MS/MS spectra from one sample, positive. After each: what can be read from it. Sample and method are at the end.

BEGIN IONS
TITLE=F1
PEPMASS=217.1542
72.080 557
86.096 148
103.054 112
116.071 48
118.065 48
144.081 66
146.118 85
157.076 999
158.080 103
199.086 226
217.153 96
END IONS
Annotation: Best ion formula, uncertain: C10H21N2O3+. This spectrum alone may not be enough to confirm it. Retention 2.5 min.

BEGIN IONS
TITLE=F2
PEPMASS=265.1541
70.065 188 C4H8N+
72.080 166 C4H10N+
82.065 181 C5H8N+
86.097 35
91.055 26
103.054 129 C8H7+
107.049 78 C7H7O+
116.070 513 C5H10NO2+
117.074 60
120.081 999 C8H10N+
121.084 98
128.070 627 C6H10NO2+
129.073 56
134.060 42 C8H8NO+
136.062 27
166.086 67 C9H12NO2+ (C5H9NO lost)
172.113 44 C12H14N+ (C2H7NO3 lost)
202.123 26
218.117 27
220.134 192 C13H18NO2+ (CH3NO lost)
221.136 25
263.139 168
END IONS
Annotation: C14H21N2O3+; most likely C14H20N2O3 as [M+H]+. No structure assigned. (p = 0.73). Retention 2.5 min.

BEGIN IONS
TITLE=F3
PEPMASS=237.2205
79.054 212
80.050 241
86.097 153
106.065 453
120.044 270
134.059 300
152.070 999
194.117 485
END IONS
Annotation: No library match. Formula: undetermined. Fragments with one fitting formula: 79.054 C6H7+. Retention 3.1 min.

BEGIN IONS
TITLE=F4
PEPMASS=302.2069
70.065 222 C4H8N+
72.080 347 C4H10N+
81.070 52 C6H9+
82.065 108 C5H8N+
84.044 119 C4H6NO+
84.081 484 C5H10N+
86.096 999 C5H12N+
90.055 59 C3H8NO2+
91.053 57 C7H7+
98.096 133 C6H12N+
110.071 145 C5H8N3+
116.071 136 C5H10NO2+
120.080 110 C8H10N+
128.071 165 C6H10NO2+
129.102 317 C6H13N2O+
130.066 73
130.086 88 C6H12NO2+
132.081 92 C9H10N+
132.101 126 C6H14NO2+
143.118 80 C7H15N2O+
158.117 211 C8H16NO2+
159.092 184 C10H11N2+
END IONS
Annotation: Best ion formula, uncertain: C14H28N3O4+. This spectrum alone may not be enough to confirm it. (p = 0.82). Retention 3.3 min.

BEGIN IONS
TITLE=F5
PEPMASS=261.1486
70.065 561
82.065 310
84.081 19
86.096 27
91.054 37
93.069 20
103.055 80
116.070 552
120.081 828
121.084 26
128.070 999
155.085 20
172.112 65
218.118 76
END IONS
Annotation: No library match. Formula: undetermined. Fragments with one fitting formula: 82.065 C5H8N+, 70.065 C4H8N+. Commonly read as 70.065 (proline immonium), though other structures fit. Retention 3.9 min.

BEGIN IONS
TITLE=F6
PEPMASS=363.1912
70.065 30
72.081 23
82.064 20
84.044 34
84.081 25
86.096 44 C5H12N+
101.023 39
112.039 78 C5H6NO2+
112.076 22
126.092 21
140.071 261 C7H10NO2+
140.107 52 C8H14NO+
141.073 26
158.081 999 C7H12NO3+
159.084 56
206.118 21
218.118 20
227.139 313 C11H19N2O3+
228.142 40
361.195 30
363.192 701 C19H27N2O5+ precursor
END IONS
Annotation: C19H27N2O5+; most likely C19H26N2O5 as [M+H]+. No structure assigned. (p = 0.86). Retention 4.1 min.

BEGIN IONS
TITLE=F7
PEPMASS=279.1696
70.066 65 C4H8N+
84.081 63 C5H10N+
86.096 424 C5H12N+
103.054 78 C8H7+
110.071 61
120.081 999 C8H10N+
121.084 92
129.103 52 C6H13N2O+
279.169 110 C15H23N2O3+ precursor
END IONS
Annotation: [M+H]+ of C15H22N2O3; a weak lead is H-Phe-Leu-OH, CC(C)CC(NC(=O)C(N)Cc1ccccc1)C(=O)O or something close to it. Likely class: Carboxylic acids and derivatives. (p = 0.54). Retention 4.2 min.

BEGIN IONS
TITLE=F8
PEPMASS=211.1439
70.065 222 C4H8N+
86.097 148 C5H12N+
98.060 85 C5H8NO+
109.076 155 C6H9N2+
114.090 47 C6H12NO+ (C5H7NO lost)
122.083 27 C7H10N2+•
138.128 79 C9H16N+ (C2H3NO2 lost)
151.123 232 C9H15N2+ (C2H4O2 lost)
152.126 35
154.074 158 C7H10N2O2+•
155.155 34
167.060 53
183.149 70 C10H19N2O+ (CO lost)
185.070 29
193.133 58 C11H17N2O+ (H2O lost)
211.144 999 C11H19N2O2+ precursor
END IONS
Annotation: [M+H]+ of C11H18N2O2; a weak lead is Cyclo(proline-leucine), CC(C)CC1NC(=O)C2CCCN2C1=O or something close to it. (p = 0.57). Retention 4.2 min.
Chance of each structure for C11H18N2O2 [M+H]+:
57% Cyclo(proline-leucine), CC(C)CC1NC(=O)C2CCCN2C1=O
6% CC(C)CC1C(=O)NC2CCCN2C1=O
37% other

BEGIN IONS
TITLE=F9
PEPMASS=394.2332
70.065 29
72.081 341 C4H10N+
82.065 25
86.096 999 C5H12N+
87.100 48
110.072 21
116.070 33
120.080 71 C8H10N+
136.076 99 C8H10NO+
165.054 51 C9H9O3+
166.087 27
172.112 31
182.081 122 C9H12NO3+
185.165 548 C10H21N2O+
186.168 48
213.160 646 C11H21N2O2+
214.164 68
229.118 31
234.114 23
281.149 61 C14H21N2O4+
295.163 21
394.233 67 C20H32N3O5+ precursor
END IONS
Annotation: [M+H]+ of C20H31N3O5; a weak lead is Leu-Val-Tyr, CC(C)CC(N)C(=O)NC(C(=O)NC(Cc1ccc(O)cc1)C(=O)O)C(C)C or something close to it. Likely class: Polypeptides. (p = 0.52). Retention 4.5 min.
Chance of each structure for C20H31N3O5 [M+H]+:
41% Leu-Val-Tyr, CC(C)CC(N)C(=O)NC(C(=O)NC(Cc1ccc(O)cc1)C(=O)O)C(C)C
12% Ile-Val-Tyr, CCC(C)C(N)C(=O)NC(C(=O)NC(Cc1ccc(O)cc1)C(=O)O)C(C)C
47% other

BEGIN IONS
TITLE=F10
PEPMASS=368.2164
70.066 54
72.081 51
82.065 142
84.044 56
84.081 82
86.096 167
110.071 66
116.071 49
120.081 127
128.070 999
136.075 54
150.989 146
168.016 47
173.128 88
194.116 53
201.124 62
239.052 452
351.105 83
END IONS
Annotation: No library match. Formula: undetermined. Fragments with one fitting formula: 128.070 C6H10NO2+, 120.081 C8H10N+, 110.071 C5H8N3+, 86.096 C5H12N+, 84.081 C5H10N+, 84.044 C4H6NO+, 82.065 C5H8N+, 72.081 C4H10N+. Commonly read as 86.096 (leucine or isoleucine immonium), though other structures fit. Retention 4.7 min.

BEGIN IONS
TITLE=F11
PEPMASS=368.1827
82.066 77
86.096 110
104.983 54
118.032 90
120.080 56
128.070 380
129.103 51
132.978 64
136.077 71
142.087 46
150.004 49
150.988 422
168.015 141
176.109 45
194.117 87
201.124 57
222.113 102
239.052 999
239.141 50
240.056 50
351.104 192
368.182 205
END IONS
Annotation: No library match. Formula: undetermined. Fragments with one fitting formula: 129.103 C6H13N2O+, 128.070 C6H10NO2+, 120.080 C8H10N+, 86.096 C5H12N+, 82.066 C5H8N+. Retention 4.7 min.

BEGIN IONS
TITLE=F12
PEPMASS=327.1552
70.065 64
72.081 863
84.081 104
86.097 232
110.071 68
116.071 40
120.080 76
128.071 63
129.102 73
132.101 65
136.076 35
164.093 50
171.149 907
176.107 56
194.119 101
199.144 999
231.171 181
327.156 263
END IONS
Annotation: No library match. Formula candidates: C15H23N2O6+, score 0.73. Top candidate: [M+H]+ of C15H22N2O6. If C15H23N2O6+: assigned ions: 199.144 C10H19N2O2+, 176.107 C11H14NO+, 171.149 C9H19N2O+, 132.101 C6H14NO2+, 129.102 C6H13N2O+, 128.071 C6H10NO2+, 120.080 C8H10N+, 116.071 C5H10NO2+, 86.097 C5H12N+, 84.081 C5H10N+, 72.081 C4H10N+, 70.065 C4H8N+. Retention 4.8 min.

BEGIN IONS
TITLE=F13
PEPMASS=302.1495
70.065 211 C4H8N+
72.081 58 C4H10N+
84.081 151 C5H10N+
86.096 323 C5H12N+
110.071 60 C5H8N3+
114.055 126 C5H8NO2+
116.071 181 C5H10NO2+
128.070 209 C6H10NO2+
129.102 85 C6H13N2O+
130.065 181 C9H8N+
132.081 377 C9H10N+
133.084 53
142.065 77 C10H8N+
143.118 76 C7H15N2O+
144.081 97 C10H10N+
159.092 999 C10H11N2+
160.094 87
170.061 149 C11H8NO+
254.118 75
285.124 580 C16H17N2O3+ (NH3 lost)
286.127 140
302.149 340 C16H20N3O3+ precursor
END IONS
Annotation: Likely trp-pro, NC(Cc1c[nH]c2ccccc12)C(=O)N1CCCC1C(=O)O or a close isomer (C16H19N3O3, [M+H]+). Likely class: Carboxylic acids and derivatives. (p = 0.77). Retention 4.8 min.
Chance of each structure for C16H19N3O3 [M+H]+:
77% trp-pro, NC(Cc1c[nH]c2ccccc12)C(=O)N1CCCC1C(=O)O
23% other

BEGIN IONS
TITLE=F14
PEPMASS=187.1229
86.097 33
91.054 162 C7H7+ (C5H8N2 lost)
117.058 43 C8H7N+•
118.065 273 C8H8N+ (C4H7N lost)
119.069 35
145.076 137 C9H9N2+ (C3H6 lost)
171.092 335 C11H11N2+ (CH4 lost)
172.100 173 C11H12N2+•
187.123 999 C12H15N2+ precursor
END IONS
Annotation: Tentatively 5-phenyl-2-propan-2-yl-1H-imidazole, CC(C)c1ncc(-c2ccccc2)[nH]1 (C12H14N2, [M+H]+). (p = 0.64). Retention 4.8 min.
Chance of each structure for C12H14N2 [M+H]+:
64% 5-phenyl-2-propan-2-yl-1H-imidazole, CC(C)c1ncc(-c2ccccc2)[nH]1
7% 2-propan-2-yl-1H-cycloocta[d]imidazole, CC(C)c1nc2c([nH]1)C=CC=CC=C2
3% 2-propan-2-yl-7H-cyclohepta[d]pyrimidine, CC(C)c1ncc2c(n1)C=CCC=C2
26% other

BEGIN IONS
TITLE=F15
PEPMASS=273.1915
69.069 59 C5H9+
70.065 91 C4H8N+
84.081 122 C5H10N+
86.060 294 C4H8NO+
86.096 298 C5H12N+
91.054 41 C7H7+
97.065 54 C6H9O+
98.060 438 C5H8NO+
110.071 73 C5H8N3+
111.055 53 C5H7N2O+
112.076 68 C6H10NO+
116.070 45 C5H10NO2+
120.081 73 C8H10N+
125.096 178 C8H13O+
128.082 497 C5H10N3O+
154.123 696 C9H16NO+
155.126 88
175.086 50
214.143 453 C11H20NO3+ (CH5N3 lost)
215.147 62
271.264 129
273.192 999 C12H25N4O3+ precursor
END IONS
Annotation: C12H25N4O3+; most likely C12H24N4O3 as [M+H]+. No structure assigned. (p = 0.74). Retention 5.0 min.
Chance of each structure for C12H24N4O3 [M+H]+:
15% COC(=O)C(CC(C)C)NC(=O)CCCN=C(N)N (in silico)
85% other

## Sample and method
Source: Pseudoalteromonas
Mass spectrometer: impact II
Preparation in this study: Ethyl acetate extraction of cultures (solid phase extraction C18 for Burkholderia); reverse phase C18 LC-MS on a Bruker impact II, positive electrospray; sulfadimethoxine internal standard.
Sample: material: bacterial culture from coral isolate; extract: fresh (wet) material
Tags: microbeMAAST, Burkholderia, Virbrio
MassIVE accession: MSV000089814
